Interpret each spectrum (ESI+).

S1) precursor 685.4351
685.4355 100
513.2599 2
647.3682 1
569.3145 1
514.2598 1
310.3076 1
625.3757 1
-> Best ion formula, uncertain: C42H63NaO4P+. Another ion of the same compound would help confirm this. Elutes at 7.7 min.

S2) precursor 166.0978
124.0873 100 C6H10N3+ loss of C2H2O
125.0896 18
83.0625 17
103.0563 11
120.0818 10
107.0626 4
148.0871 4 C8H10N3+ loss of H2O
-> C8H12N3O+; most likely C8H11N3O as [M+H]+. No structure assigned. A better scan would help confirm this. Elutes at 9.2 min.

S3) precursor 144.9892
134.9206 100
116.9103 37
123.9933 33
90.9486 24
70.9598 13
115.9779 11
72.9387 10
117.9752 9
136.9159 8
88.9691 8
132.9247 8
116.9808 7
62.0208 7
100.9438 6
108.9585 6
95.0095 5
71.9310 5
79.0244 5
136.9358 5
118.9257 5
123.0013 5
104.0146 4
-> Likely inorganic or metal-containing ion. Elutes at 9.7 min.

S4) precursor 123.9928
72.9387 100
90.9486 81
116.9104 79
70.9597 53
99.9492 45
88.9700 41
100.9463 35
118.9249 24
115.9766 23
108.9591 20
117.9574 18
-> Likely inorganic or metal-containing ion. Elutes at 9.7 min.

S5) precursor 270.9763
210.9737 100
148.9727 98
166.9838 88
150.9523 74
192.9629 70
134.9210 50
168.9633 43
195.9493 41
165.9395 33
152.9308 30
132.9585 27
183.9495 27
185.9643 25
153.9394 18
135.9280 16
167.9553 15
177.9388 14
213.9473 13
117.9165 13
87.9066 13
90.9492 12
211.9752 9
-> Likely inorganic or metal-containing ion. Elutes at 9.7 min.

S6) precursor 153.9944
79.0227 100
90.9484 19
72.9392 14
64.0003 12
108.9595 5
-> Likely inorganic or metal-containing ion. Elutes at 9.9 min.

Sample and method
MS platform: impact HD
Run type: pooled QC
Data set: Mixture of 33 substrates commonly found in diet - Stability test
